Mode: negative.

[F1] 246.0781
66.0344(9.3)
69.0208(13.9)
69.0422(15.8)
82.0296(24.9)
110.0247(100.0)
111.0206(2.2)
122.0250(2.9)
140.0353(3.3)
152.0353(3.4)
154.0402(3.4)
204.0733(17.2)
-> Formula: undetermined. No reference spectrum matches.

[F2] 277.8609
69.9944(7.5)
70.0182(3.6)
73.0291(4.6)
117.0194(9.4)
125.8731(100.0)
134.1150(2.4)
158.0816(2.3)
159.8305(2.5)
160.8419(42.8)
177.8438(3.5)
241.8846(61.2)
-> Reads as inorganic or metal-containing ion.

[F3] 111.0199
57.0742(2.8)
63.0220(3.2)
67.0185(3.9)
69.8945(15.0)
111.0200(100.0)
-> Ion C4H3N2O2-, likely [M-H]- of C4H4N2O2; structure open.

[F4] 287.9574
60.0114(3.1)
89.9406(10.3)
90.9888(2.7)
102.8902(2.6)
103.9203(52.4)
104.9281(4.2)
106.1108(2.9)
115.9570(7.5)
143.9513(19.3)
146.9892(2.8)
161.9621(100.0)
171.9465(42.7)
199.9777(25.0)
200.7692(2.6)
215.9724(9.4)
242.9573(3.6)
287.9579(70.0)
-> Reads as inorganic or metal-containing ion.

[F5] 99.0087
55.0183(33.2) C3H3O- loss of CO2
71.0134(3.3) C3H3O2- loss of CO
74.0257(2.4)
80.9630(7.5)
81.9529(4.2)
99.0088(100.0) C4H3O3- (precursor)
-> Ion C4H3O3-, likely [M-H]- of C4H4O3; structure open.
Possible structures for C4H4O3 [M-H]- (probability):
Succinic anhydride, O=C1CCC(=O)O1: 0.37
2-hydroxybut-3-ynoic acid, C#CC(O)C(=O)O: 0.12
none of these: 0.51

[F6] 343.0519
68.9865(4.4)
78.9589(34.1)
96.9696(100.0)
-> Reads as inorganic or metal-containing ion.

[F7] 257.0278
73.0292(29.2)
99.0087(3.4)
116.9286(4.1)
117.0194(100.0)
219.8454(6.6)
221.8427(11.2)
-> Formula: undetermined. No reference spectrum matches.

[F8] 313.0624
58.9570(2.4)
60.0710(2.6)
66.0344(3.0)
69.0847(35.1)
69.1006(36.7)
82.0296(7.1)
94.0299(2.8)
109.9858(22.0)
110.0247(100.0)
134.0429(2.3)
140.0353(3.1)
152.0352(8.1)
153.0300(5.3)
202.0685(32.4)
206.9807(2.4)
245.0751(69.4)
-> Formula: undetermined. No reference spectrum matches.

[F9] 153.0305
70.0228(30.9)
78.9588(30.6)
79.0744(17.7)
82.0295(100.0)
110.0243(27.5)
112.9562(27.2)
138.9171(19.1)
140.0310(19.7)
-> Ion C6H5N2O3-, likely [M-H]- of C6H6N2O3; structure open. Some main peaks are unassigned, so the spectrum may be mixed.

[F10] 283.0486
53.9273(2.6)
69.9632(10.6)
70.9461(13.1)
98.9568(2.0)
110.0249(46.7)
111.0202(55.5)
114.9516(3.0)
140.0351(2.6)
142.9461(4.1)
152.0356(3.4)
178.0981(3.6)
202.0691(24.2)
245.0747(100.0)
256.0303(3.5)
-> Formula: undetermined. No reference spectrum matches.

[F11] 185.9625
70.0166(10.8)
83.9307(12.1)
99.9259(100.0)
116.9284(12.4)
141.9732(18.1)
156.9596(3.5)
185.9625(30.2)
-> Reads as inorganic or metal-containing ion.

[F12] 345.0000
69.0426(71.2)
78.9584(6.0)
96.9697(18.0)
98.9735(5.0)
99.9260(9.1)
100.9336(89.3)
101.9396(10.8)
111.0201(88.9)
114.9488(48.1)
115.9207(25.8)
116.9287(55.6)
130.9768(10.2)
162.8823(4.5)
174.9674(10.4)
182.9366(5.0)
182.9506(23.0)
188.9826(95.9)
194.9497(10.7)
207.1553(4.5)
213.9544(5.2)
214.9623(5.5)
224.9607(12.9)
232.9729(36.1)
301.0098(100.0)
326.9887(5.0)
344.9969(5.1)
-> Reads as inorganic or metal-containing ion.

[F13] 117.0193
69.9319(2.3)
73.0292(100.0) C3H5O2- loss of CO2
99.0088(7.9) C4H3O3- loss of H2O
99.9258(15.6)
117.0193(9.1) C4H5O4- (precursor)
-> [M-H]- of C4H6O4, probably Succinic acid, O=C(O)CCC(=O)O.
Possible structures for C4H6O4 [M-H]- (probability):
Succinic acid, O=C(O)CCC(=O)O: 0.74
none of these: 0.26

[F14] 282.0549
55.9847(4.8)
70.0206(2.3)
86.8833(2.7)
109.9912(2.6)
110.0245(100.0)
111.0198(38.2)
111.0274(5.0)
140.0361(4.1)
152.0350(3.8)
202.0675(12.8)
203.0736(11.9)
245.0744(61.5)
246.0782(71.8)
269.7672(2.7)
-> Neutral losses: HCl to 246.0782. Formula: undetermined. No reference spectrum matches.

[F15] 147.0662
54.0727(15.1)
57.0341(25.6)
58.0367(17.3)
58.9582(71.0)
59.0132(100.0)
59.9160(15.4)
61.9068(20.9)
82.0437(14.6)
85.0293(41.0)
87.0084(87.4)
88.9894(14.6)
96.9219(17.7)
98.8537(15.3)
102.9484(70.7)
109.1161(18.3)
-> The ion is C6H11O4-.

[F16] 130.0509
53.9289(3.8)
63.9692(3.6)
66.9829(3.2)
69.9968(26.0)
70.0353(46.9)
72.9294(3.8)
80.0818(3.5)
85.9536(3.7)
87.0440(3.6)
87.9664(3.6)
88.0401(100.0) C3H6NO2- loss of C2H2O
101.9032(3.6)
114.1075(3.5)
118.9657(3.6)
128.1441(3.5)
-> [M-H]- of C5H9NO3; a weak lead is N-acetylalanine, CC(=O)NC(C)C(=O)O or something close to it. Likely class: Carboxylic acids and derivatives.
Possible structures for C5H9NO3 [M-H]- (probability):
N-acetylalanine, CC(=O)NC(C)C(=O)O: 0.39
2-(1-hydroxyethenylamino)propanoic acid, C=C(O)NC(C)C(=O)O: 0.13
none of these: 0.48
